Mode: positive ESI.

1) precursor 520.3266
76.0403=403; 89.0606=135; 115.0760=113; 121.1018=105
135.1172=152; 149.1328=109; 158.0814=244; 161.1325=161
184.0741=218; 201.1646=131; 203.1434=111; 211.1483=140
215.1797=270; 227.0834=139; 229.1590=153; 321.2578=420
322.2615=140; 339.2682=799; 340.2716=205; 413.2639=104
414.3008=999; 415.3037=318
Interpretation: Likely formula C29H45NO7 ([M+H]+, ion C29H46NO7+). Estimated probability 0.80. Elutes at 11.5 min.
Peak formulas, by exact mass: 414.3008 C26H40NO3+; 339.2682 C24H35O+; 321.2578 C24H33+; 229.1590 C16H21O+; 215.1797 C16H23+; 211.1483 C16H19+; 203.1434 C14H19O+; 201.1646 C15H21+; 184.0741 C9H12O4+•; 161.1325 C12H17+; 158.0814 C7H12NO3+; 149.1328 C11H17+; 135.1172 C10H15+; 121.1018 C9H13+; 115.0760 C6H11O2+; 76.0403 C2H6NO2+
Candidates for C29H45NO7 [M+H]+, with the chance of each: 0.10 CC(=O)C(=O)OC1CCC2(C)C(CCC3C2CC(O)C2(C)C(C(C)CCC(=O)NCC(=O)O)CCC32)C1 (in silico); 0.90 none of these

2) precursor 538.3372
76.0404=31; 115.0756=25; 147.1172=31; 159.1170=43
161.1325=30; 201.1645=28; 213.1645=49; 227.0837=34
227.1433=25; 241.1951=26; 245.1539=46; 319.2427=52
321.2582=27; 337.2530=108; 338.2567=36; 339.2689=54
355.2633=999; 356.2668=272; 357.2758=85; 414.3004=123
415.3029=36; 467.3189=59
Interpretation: Tentative composition C29H48NO8+. Estimated probability 0.61. Elutes at 11.5 min.
Peak formulas, by exact mass: 414.3004 C26H40NO3+; 355.2633 C24H35O2+; 339.2689 C24H35O+; 245.1539 C16H21O2+; 213.1645 C16H21+; 159.1170 C12H15+

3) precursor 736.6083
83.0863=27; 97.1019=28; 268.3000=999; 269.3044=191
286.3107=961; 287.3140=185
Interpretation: Tentative formulas, best first: C44H82NO7+ 0.71. If right, neutral C44H81NO7, [M+H]+. Assuming C44H82NO7+: main product ions: 286.3107 C18H40NO+, 268.3000 C18H38N+. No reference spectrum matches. Elutes at 11.5 min.

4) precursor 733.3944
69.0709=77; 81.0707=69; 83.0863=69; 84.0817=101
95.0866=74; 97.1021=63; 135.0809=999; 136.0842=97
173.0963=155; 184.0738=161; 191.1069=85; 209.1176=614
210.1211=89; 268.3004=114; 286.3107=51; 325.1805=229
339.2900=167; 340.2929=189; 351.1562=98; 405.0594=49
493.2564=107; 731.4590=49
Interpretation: Low-mass fragments fit 97.1021 C7H13+, 95.0866 C7H11+, 84.0817 C5H10N+, 83.0863 C6H11+, 81.0707 C6H9+, 69.0709 C5H9+. No formula scored well. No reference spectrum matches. Elutes at 11.5 min.

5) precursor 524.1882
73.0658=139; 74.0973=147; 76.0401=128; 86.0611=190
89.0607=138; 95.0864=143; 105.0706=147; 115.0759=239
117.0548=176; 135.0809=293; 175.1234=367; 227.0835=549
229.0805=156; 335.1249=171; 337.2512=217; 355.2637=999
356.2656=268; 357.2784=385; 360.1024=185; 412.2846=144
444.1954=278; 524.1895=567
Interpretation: Tentative composition C26H31NNaO9+. Another ion of the same compound would help confirm this. Estimated probability 0.85. Elutes at 11.5 min.
Peak formulas, by exact mass: 524.1895 C26H31NNaO9+ precursor; 335.1249 C19H20NaO4+; 135.0809 C9H11O+; 117.0548 C5H9O3+; 115.0759 C6H11O2+; 105.0706 C8H9+; 95.0864 C7H11+; 89.0607 C4H9O2+; 86.0611 C4H8NO+; 76.0401 C2H6NO2+; 74.0973 C4H12N+; 73.0658 C4H9O+

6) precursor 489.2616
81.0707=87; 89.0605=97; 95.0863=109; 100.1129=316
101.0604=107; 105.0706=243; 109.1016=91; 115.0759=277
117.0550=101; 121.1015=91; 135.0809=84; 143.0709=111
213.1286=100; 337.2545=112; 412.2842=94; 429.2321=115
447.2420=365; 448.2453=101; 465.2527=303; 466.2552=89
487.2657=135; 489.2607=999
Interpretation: Low-mass fragments fit 121.1015 C9H13+, 117.0550 C5H9O3+, 115.0759 C6H11O2+, 109.1016 C8H13+, 105.0706 C8H9+, 101.0604 C5H9O2+, 100.1129 C6H14N+, 95.0863 C7H11+, 89.0605 C4H9O2+, 81.0707 C6H9+. No formula scored well. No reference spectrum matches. Elutes at 11.5 min.

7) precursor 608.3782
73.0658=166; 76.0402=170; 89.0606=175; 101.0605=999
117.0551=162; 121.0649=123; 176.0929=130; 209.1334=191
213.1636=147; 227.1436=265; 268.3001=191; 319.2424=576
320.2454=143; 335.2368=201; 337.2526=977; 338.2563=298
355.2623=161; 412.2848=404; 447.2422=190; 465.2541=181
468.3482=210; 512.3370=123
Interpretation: Likely formula C33H53NO9 ([M+H]+, ion C33H54NO9+). Estimated probability 0.79. Elutes at 11.5 min.
Peak formulas, by exact mass: 512.3370 C31H46NO5+; 468.3482 C30H46NO3+; 412.2848 C26H38NO3+; 337.2526 C24H33O+; 319.2424 C24H31+; 268.3001 C18H38N+; 227.1436 C16H19O+; 213.1636 C16H21+; 209.1334 C16H17+; 176.0929 C7H14NO4+; 121.0649 C8H9O+; 117.0551 C5H9O3+; 101.0605 C5H9O2+; 76.0402 C2H6NO2+; 73.0658 C4H9O+
Candidates for C33H53NO9 [M+H]+, with the chance of each: 0.12 CC(CCC(=O)NCC(=O)O)C1CCC2C3C(O)CC4CC(OC(=O)CCCCCC(=O)O)CCC4(C)C3CC(O)C12C (in silico); 0.03 CC(CCC(=O)NCC(=O)O)C1CCC2C3C(O)CC4CC(O)CCC4(C)C3CC(OC(=O)CCCCCC(=O)O)C12C (in silico); 0.85 none of these

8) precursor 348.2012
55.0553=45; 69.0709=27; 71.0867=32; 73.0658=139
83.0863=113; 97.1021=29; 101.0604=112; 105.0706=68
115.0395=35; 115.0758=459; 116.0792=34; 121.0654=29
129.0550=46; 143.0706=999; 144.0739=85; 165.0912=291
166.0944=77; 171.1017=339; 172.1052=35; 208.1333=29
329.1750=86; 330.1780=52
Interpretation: Likely formula C16H26O7 ([M+NH4]+, ion C16H30NO7+). Estimated probability 0.88. Elutes at 11.5 min.
Peak formulas, by exact mass: 171.1017 C9H15O3+; 165.0912 C10H13O2+; 129.0550 C6H9O3+; 115.0758 C6H11O2+; 105.0706 C8H9+; 101.0604 C5H9O2+; 83.0863 C6H11+; 73.0658 C4H9O+; 55.0553 C4H7+

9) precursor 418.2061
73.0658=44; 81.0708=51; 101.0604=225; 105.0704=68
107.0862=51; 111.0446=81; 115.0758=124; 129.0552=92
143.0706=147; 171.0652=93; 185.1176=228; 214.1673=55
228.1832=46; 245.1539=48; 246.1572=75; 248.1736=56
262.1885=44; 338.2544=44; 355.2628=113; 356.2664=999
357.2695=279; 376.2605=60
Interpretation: Low-mass fragments fit 129.0552 C6H9O3+, 111.0446 C6H7O2+, 107.0862 C8H11+, 105.0704 C8H9+, 101.0604 C5H9O2+, 81.0708 C6H9+. No formula scored well. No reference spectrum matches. Elutes at 11.5 min.

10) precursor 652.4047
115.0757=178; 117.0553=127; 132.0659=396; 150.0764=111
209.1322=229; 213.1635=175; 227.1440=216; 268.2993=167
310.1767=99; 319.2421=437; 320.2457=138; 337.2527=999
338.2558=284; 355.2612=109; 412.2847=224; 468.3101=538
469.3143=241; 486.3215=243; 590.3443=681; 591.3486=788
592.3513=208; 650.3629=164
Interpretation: Tentative composition C35H58NO10+. Likely class: Steroids and steroid derivatives. Estimated probability 0.86. Elutes at 11.5 min.
Peak formulas, by exact mass: 590.3443 C33H50O9+•; 486.3215 C29H44NO5+; 468.3101 C26H44O7+•; 412.2847 C26H38NO3+; 337.2527 C24H33O+; 319.2421 C24H31+; 227.1440 C16H19O+; 213.1635 C16H21+; 209.1322 C16H17+; 150.0764 C5H12NO4+; 132.0659 C5H10NO3+; 117.0553 C5H9O3+; 115.0757 C6H11O2+

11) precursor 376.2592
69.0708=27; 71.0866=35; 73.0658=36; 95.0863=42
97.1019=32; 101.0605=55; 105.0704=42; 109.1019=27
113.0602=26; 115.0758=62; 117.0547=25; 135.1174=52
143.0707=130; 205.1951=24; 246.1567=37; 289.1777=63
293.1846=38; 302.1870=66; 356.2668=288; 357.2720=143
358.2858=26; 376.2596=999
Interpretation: Tentative composition C21H34N3O3+. This scan alone may not settle the call. Elutes at 11.6 min.

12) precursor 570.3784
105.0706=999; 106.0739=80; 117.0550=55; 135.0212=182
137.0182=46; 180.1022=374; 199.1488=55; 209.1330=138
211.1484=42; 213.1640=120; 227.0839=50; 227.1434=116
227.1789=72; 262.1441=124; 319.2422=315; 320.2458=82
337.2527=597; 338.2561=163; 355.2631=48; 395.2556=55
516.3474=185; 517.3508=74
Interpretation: [M+H]+ of C34H51NO6; a weak lead is COC(=O)C(Cc1ccccc1)NC(=O)CCC(C)C1CCC2C3C(O)CC4CC(O)CCC4(C)C3CC(O)C12C or something close to it. Likely class: Steroids and steroid derivatives. Estimated probability 0.51. Elutes at 11.6 min.
Peak formulas, by exact mass: 516.3474 C34H46NO3+; 355.2631 C24H35O2+; 337.2527 C24H33O+; 319.2422 C24H31+; 262.1441 C15H20NO3+; 227.1434 C16H19O+; 213.1640 C16H21+; 211.1484 C16H19+; 209.1330 C16H17+; 199.1488 C15H19+; 180.1022 C10H14NO2+; 117.0550 C5H9O3+; 105.0706 C8H9+
Candidates for C34H51NO6 [M+H]+, with the chance of each: 0.14 COC(=O)C(Cc1ccccc1)NC(=O)CCC(C)C1CCC2C3C(O)CC4CC(O)CCC4(C)C3CC(O)C12C; 0.07 CC(CCC(=O)NCC(=O)OCCc1ccccc1)C1CCC2C3C(O)CC4CC(O)CCC4(C)C3CC(O)C12C (in silico); 0.79 none of these

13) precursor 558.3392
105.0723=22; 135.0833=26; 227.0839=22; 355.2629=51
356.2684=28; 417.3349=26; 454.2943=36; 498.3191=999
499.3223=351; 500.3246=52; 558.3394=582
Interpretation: Likely formula C30H49NO7 ([M+Na]+, ion C30H49NNaO7+). Likely class: Steroids and steroid derivatives. Another ion of the same compound would help confirm this. Estimated probability 0.89. Elutes at 11.6 min.
Peak formulas, by exact mass: 558.3394 C30H49NNaO7+ precursor; 498.3191 C28H45NNaO5+; 355.2629 C22H36NaO2+

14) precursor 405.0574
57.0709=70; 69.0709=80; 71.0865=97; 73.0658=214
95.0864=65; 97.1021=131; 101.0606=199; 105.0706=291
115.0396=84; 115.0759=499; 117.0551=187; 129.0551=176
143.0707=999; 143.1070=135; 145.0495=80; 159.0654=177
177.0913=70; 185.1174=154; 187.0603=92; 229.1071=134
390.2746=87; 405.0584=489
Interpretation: Low-mass fragments fit 117.0551 C5H9O3+, 115.0759 C6H11O2+, 115.0396 C5H7O3+, 105.0706 C8H9+, 101.0606 C5H9O2+, 97.1021 C7H13+, 95.0864 C7H11+, 73.0658 C4H9O+, 71.0865 C5H11+, 69.0709 C5H9+, 57.0709 C4H9+. Tentative formulas, best first: C15H18O11P+ 0.24. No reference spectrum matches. Elutes at 11.6 min.

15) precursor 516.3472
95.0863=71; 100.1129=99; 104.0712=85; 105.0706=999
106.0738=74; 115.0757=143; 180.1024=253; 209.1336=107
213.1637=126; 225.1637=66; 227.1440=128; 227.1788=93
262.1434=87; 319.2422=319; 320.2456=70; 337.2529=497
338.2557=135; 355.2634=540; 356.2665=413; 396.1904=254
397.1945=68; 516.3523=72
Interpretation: Low-mass fragments fit 105.0706 C8H9+, 104.0712 C4H10NO2+, 100.1129 C6H14N+, 95.0863 C7H11+. No formula scored well. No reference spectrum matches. Elutes at 11.6 min.

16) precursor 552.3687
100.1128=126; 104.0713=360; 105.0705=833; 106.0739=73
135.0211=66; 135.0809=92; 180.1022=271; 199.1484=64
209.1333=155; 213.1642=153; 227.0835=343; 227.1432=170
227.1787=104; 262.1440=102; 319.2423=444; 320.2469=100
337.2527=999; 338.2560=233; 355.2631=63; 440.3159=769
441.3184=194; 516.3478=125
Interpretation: Losses from the precursor: 2 H2O to 516.3478. Low-mass fragments fit 105.0705 C8H9+, 104.0713 C4H10NO2+, 100.1128 C6H14N+. No formula scored well. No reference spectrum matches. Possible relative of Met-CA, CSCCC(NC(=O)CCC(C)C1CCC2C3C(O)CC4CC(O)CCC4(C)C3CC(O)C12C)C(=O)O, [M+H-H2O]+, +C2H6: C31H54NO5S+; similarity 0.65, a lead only. Elutes at 11.6 min.

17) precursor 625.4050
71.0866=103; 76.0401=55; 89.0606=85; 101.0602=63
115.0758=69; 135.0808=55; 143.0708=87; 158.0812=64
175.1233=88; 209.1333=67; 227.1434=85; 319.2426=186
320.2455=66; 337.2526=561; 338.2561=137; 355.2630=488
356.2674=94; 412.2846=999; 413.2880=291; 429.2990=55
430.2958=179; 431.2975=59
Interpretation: Likely formula C33H53NO9 ([M+NH4]+, ion C33H57N2O9+). Estimated probability 0.82. Elutes at 11.7 min.
Peak formulas, by exact mass: 430.2958 C26H40NO4+; 429.2990 C22H41N2O6+; 412.2846 C23H40O6+•; 355.2630 C24H35O2+; 337.2526 C24H33O+; 319.2426 C24H31+; 227.1434 C16H19O+; 209.1333 C16H17+; 175.1233 C11H15N2+; 158.0812 C7H12NO3+; 135.0808 C9H11O+; 115.0758 C6H11O2+; 101.0602 C5H9O2+; 76.0401 C2H6NO2+; 71.0866 C5H11+
Candidates for C33H53NO9 [M+NH4]+, with the chance of each: 0.21 CC(CCC(=O)NCC(=O)O)C1CCC2C3C(O)CC4CC(OC(=O)CCCCCC(=O)O)CCC4(C)C3CC(O)C12C (in silico); 0.79 none of these

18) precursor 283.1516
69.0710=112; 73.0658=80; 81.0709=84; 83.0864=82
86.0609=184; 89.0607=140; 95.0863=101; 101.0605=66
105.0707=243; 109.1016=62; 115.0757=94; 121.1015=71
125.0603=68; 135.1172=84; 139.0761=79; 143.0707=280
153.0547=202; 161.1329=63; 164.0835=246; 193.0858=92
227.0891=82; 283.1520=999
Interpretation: Tentative composition C13H24NaO5+. Another ion of the same compound would help confirm this. Estimated probability 0.75. Elutes at 11.7 min.
Peak formulas, by exact mass: 283.1520 C13H24NaO5+ precursor; 227.0891 C9H16NaO5+; 164.0835 C10H12O2+•; 161.1329 C12H17+; 153.0547 C8H9O3+; 139.0761 C8H11O2+; 135.1172 C10H15+; 125.0603 C7H9O2+; 121.1015 C9H13+; 115.0757 C6H11O2+; 109.1016 C8H13+; 105.0707 C8H9+; 101.0605 C5H9O2+; 95.0863 C7H11+; 89.0607 C4H9O2+; 83.0864 C6H11+; 81.0709 C6H9+; 73.0658 C4H9O+; 69.0710 C5H9+

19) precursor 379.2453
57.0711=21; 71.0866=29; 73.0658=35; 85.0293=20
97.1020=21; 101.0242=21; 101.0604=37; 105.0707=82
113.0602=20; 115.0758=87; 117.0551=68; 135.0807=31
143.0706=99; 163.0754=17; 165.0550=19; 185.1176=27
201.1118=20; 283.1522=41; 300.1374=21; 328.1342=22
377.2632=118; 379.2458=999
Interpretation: Tentative composition C20H36NaO5+. This spectrum alone may not be enough to confirm it. Estimated probability 0.64. Elutes at 11.7 min.
Peak formulas, by exact mass: 379.2458 C20H36NaO5+ precursor; 283.1522 C13H24NaO5+; 201.1118 C10H17O4+; 185.1176 C10H17O3+; 165.0550 C9H9O3+; 163.0754 C10H11O2+; 135.0807 C9H11O+; 117.0551 C5H9O3+; 115.0758 C6H11O2+; 113.0602 C6H9O2+; 105.0707 C8H9+; 101.0604 C5H9O2+; 101.0242 C4H5O3+; 97.1020 C7H13+; 85.0293 C4H5O2+; 73.0658 C4H9O+; 71.0866 C5H11+

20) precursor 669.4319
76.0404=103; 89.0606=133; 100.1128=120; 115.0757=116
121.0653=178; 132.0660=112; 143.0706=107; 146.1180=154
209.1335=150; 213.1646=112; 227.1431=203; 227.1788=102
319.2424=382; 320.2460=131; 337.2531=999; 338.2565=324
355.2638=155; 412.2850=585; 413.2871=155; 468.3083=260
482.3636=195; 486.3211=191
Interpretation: Low-mass fragments fit 132.0660 C5H10NO3+, 100.1128 C6H14N+, 89.0606 C4H9O2+, 76.0404 C2H6NO2+. Tentative formulas, best first: C35H61N2O10+ 0.13. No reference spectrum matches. Elutes at 11.7 min.

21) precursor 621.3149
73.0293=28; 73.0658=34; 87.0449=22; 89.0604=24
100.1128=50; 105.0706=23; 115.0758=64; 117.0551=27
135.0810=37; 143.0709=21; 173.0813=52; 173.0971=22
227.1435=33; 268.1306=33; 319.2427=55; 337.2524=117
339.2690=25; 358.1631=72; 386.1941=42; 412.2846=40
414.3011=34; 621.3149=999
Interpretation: Low-mass fragments fit 135.0810 C9H11O+, 117.0551 C5H9O3+, 105.0706 C8H9+, 100.1128 C6H14N+, 89.0604 C4H9O2+, 87.0449 C4H7O2+, 73.0658 C4H9O+, 73.0293 C3H5O2+. No formula scored well. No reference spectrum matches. Elutes at 11.7 min.

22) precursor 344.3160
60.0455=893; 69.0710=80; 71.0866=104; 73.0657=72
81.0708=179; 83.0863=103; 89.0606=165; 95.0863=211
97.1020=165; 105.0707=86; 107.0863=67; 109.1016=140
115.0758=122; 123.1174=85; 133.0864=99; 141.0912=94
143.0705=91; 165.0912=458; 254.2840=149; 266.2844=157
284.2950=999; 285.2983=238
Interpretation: Tentatively the lipid Cer 20:0;O2 (C20H41NO3, [M+H]+). Estimated probability 0.62. Elutes at 11.7 min.
Peak formulas, by exact mass: 284.2950 C18H38NO+; 266.2844 C18H36N+; 254.2840 C17H36N+; 141.0912 C8H13O2+; 123.1174 C9H15+; 115.0758 C6H11O2+; 109.1016 C8H13+; 107.0863 C8H11+; 105.0707 C8H9+; 97.1020 C7H13+; 95.0863 C7H11+; 83.0863 C6H11+; 81.0708 C6H9+; 73.0657 C4H9O+; 71.0866 C5H11+; 69.0710 C5H9+; 60.0455 C2H6NO+

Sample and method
Organism or sample type: Fusarium fujikuroi
MS platform: Q Exactive
Sample metadata: medium: high-nitrogen ICI medium (60 mM NH4NO3); treatment: unconditioned medium control; material: culture extract
Title: Fusarium
